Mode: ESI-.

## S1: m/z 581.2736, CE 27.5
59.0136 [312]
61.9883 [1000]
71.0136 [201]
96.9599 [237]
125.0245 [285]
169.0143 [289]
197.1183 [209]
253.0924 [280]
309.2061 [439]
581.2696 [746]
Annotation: Fragments with one fitting formula: 125.0245 C6H5O3-, 71.0136 C3H3O2-, 59.0136 C2H3O2-.

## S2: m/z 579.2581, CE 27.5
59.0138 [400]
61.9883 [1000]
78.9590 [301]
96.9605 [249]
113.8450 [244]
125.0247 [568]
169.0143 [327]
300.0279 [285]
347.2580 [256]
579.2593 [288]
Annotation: Fragments with one fitting formula: 125.0247 C6H5O3-, 59.0138 C2H3O2-.

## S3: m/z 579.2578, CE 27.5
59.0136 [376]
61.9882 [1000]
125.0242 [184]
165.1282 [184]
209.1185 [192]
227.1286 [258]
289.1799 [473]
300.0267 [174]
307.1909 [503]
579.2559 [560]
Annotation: Fragments with one fitting formula: 165.1282 C11H17O-, 125.0242 C6H5O3-, 59.0136 C2H3O2-.

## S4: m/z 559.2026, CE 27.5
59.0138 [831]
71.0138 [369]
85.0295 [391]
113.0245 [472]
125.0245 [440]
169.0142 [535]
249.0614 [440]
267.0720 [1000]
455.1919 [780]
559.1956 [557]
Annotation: Tentative formulas, best first: C25H35O14- (98% of fragment height). Under C25H35O14-: assigned ions: 455.1919 C22H31O10-, 267.0720 C9H15O9-, 249.0614 C9H13O8-, 169.0142 C7H5O5-, 125.0245 C6H5O3-, 113.0245 C5H5O3-, 85.0295 C4H5O2-, 71.0138 C3H3O2-, 59.0138 C2H3O2-.

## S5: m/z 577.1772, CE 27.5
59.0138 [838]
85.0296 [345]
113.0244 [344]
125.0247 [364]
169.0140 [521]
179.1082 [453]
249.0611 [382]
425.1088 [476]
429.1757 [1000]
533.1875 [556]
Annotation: Likely formula C24H34O16 ([M-H]-, ion C24H33O16-). (p = 0.81).
Peaks: 533.1875: C23H33O14-; 425.1088: C19H21O11-; 249.0611: C9H13O8-; 179.1082: C11H15O2-; 169.0140: C7H5O5-; 125.0247: C6H5O3-; 113.0244: C5H5O3-; 85.0296: C4H5O2-; 59.0138: C2H3O2-

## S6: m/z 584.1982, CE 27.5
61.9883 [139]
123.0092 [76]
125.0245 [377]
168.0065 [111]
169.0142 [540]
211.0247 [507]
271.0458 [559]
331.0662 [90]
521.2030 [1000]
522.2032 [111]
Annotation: The ion is C26H34NO14-. (p = 0.95).
Peaks: 271.0458: C11H11O8-; 211.0247: C9H7O6-; 169.0142: C7H5O5-; 168.0065: C7H4O5-•; 125.0245: C6H5O3-

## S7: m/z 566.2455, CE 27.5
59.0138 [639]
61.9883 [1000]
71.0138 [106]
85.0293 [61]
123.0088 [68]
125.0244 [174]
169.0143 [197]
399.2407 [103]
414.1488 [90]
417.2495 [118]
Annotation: Best ion formula, uncertain: C24H40NO14-. (p = 0.51).
Peaks: 417.2495: C21H37O8-; 399.2407: C21H35O7-; 169.0143: C7H5O5-; 125.0244: C6H5O3-; 85.0293: C4H5O2-; 71.0138: C3H3O2-; 59.0138: C2H3O2-

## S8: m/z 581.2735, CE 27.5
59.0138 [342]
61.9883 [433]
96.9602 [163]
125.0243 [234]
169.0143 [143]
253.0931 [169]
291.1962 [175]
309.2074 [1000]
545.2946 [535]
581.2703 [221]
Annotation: Fragments with one fitting formula: 125.0243 C6H5O3-, 59.0138 C2H3O2-.

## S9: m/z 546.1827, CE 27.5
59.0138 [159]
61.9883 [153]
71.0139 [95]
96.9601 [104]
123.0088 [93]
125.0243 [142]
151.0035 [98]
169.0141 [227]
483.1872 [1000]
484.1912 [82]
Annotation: Best ion formula, uncertain: C23H32NO14-.

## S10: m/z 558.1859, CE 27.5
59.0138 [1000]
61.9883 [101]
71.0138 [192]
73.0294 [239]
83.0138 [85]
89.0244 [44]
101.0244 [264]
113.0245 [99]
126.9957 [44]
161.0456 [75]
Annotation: Fragments with one fitting formula: 161.0456 C6H9O5-, 113.0245 C5H5O3-, 101.0244 C4H5O3-, 83.0138 C4H3O2-, 73.0294 C3H5O2-, 71.0138 C3H3O2-, 59.0138 C2H3O2-.

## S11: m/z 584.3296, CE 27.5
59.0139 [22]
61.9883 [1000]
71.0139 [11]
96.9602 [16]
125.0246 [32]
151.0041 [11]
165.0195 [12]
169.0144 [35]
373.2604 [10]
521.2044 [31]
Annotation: Tentative formulas, best first: C26H50NO13- (86% of fragment height).

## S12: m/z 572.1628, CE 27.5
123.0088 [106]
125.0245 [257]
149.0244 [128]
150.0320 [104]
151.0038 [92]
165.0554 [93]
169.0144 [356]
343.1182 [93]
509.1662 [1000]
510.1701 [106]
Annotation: Best ion formula, uncertain: C24H30NO15-.

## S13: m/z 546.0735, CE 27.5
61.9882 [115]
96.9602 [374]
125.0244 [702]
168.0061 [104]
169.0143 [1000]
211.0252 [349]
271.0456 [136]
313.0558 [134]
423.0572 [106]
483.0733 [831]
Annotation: Fragments with one fitting formula: 125.0244 C6H5O3-.

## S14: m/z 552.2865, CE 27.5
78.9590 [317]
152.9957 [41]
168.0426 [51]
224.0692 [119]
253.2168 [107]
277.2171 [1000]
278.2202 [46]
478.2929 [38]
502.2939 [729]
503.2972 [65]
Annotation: Tentatively the lipid LPC 18:3 (C26H48NO7P, [M+Cl]-). (p = 0.59).
Peaks: 277.2171: C18H29O2-; 253.2168: C16H29O2-

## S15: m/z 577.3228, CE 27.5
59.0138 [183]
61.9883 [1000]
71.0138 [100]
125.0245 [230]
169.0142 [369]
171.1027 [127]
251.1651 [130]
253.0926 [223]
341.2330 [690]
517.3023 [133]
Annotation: Best ion formula, uncertain: C28H49O12-. (p = 0.76).
Peaks: 517.3023: C26H45O10-; 341.2330: C19H33O5-; 253.0926: C9H17O8-; 251.1651: C15H23O3-; 171.1027: C9H15O3-; 169.0142: C7H5O5-; 125.0245: C6H5O3-; 71.0138: C3H3O2-; 59.0138: C2H3O2-

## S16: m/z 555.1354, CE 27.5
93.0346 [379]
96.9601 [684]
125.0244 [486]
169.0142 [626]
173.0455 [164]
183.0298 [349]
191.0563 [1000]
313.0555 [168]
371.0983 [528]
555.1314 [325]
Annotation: Best ion formula, uncertain: C24H27O15-. (p = 0.83).
Peaks: 555.1314: C24H27O15- (precursor); 371.0983: C16H19O10-; 191.0563: C7H11O6-; 183.0298: C8H7O5-; 173.0455: C7H9O5-; 169.0142: C7H5O5-; 125.0244: C6H5O3-; 93.0346: C6H5O-

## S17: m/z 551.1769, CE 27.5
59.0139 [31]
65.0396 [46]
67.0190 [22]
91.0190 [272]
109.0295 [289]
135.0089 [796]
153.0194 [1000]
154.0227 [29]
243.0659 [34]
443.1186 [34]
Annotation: Likely formula C26H32O13 ([M-H]-, ion C26H31O13-). (p = 1.00).
Peaks: 153.0194: C7H5O4-; 109.0295: C6H5O2-; 65.0396: C5H5-
Ranked candidates for C26H32O13 [M-H]-: benzyl 2-neohesperidosyloxy-6-hydroxybenzoate, CC1OC(OC2C(Oc3cccc(O)c3C(=O)OCc3ccccc3)OC(CO)C(O)C2O)C(O)C(O)C1O: 0.24; other: 0.76

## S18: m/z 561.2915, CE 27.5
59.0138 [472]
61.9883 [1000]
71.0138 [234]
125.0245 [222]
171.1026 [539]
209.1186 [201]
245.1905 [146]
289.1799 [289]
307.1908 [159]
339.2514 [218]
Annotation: Best ion formula, uncertain: C27H45O12-. (p = 0.78).
Peaks: 245.1905: C17H25O-; 209.1186: C12H17O3-; 171.1026: C9H15O3-; 125.0245: C6H5O3-; 71.0138: C3H3O2-; 59.0138: C2H3O2-

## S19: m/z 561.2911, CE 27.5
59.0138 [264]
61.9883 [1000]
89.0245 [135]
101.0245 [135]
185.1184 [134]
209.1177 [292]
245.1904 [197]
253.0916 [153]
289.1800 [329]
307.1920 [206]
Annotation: Best ion formula, uncertain: C27H45O12-.

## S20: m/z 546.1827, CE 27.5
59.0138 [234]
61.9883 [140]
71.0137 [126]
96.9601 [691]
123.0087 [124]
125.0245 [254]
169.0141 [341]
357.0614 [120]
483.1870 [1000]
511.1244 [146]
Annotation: Best ion formula, uncertain: C23H32NO14-.

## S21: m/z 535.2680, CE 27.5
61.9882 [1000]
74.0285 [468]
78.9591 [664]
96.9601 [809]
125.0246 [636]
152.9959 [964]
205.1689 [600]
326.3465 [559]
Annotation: Best ion formula, uncertain: C25H44O10P-. Some main peaks are unassigned, so the spectrum may be mixed.

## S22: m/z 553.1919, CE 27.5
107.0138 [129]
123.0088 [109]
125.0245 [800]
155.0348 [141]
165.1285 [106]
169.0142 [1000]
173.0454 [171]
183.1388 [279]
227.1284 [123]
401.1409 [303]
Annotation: Best ion formula, uncertain: C26H33O13-. (p = 0.61).
Peaks: 401.1409: C25H21O5-; 227.1284: C12H19O4-; 183.1388: C11H19O2-; 173.0454: C7H9O5-; 169.0142: C7H5O5-; 165.1285: C11H17O-; 155.0348: C7H7O4-; 125.0245: C6H5O3-

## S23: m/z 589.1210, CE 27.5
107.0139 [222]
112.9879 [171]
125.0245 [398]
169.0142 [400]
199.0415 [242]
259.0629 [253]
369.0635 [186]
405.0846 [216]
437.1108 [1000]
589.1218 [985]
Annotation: Fragments with one fitting formula: 125.0245 C6H5O3-.

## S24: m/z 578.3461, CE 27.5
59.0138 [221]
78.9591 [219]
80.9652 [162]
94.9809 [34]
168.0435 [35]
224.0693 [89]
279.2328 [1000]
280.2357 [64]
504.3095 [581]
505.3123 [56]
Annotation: Tentatively the lipid LPC 18:2 (C26H50NO7P, [M+CH3COO]-). (p = 0.50).
Peaks: 504.3095: C25H47NO7P-; 279.2328: C18H31O2-; 224.0693: C7H15NO5P-; 78.9591: O3P-; 59.0138: C2H3O2-

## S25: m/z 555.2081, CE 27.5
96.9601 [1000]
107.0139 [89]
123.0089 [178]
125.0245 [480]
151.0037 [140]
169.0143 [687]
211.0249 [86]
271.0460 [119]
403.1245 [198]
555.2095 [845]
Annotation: Likely formula C26H36O13 ([M-H]-, ion C26H35O13-). (p = 0.94).
Peaks: 555.2095: C26H35O13- (precursor); 403.1245: C17H23O11-; 271.0460: C11H11O8-; 211.0249: C9H7O6-; 169.0143: C7H5O5-; 125.0245: C6H5O3-

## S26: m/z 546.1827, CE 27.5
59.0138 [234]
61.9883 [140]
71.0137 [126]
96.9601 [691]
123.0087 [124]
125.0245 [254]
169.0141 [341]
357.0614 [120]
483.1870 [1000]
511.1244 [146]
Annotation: Best ion formula, uncertain: C23H32NO14-.

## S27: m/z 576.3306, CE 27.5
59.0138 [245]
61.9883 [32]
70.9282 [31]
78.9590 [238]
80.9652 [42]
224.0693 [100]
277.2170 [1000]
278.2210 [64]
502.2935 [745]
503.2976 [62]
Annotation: Likely formula C26H48NO7P ([M+CH3COO]-, ion C28H51NO9P-). (p = 0.85).
Peaks: 502.2935: C25H45NO7P-; 277.2170: C18H29O2-; 224.0693: C7H15NO5P-; 78.9590: O3P-; 59.0138: C2H3O2-

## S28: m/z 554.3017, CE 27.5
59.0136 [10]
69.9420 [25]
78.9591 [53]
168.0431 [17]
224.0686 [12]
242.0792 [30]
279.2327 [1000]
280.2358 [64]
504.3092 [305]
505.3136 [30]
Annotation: Probably LPC 18:2, C26H50NO7P, as [M+Cl]-. (p = 0.71).
Peaks: 279.2327: C18H31O2-

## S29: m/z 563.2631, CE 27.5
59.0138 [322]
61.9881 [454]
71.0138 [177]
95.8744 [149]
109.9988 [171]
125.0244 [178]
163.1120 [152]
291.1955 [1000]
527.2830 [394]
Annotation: Fragments with one fitting formula: 125.0244 C6H5O3-, 71.0138 C3H3O2-, 59.0138 C2H3O2-.

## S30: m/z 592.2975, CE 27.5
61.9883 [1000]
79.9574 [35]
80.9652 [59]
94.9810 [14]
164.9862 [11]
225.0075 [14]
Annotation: Tentative formulas, best first: C28H50NO8S2- (100% of fragment height).

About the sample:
Study organism: Calliandra haematocephala
Instrument: Q Exactive
Dataset: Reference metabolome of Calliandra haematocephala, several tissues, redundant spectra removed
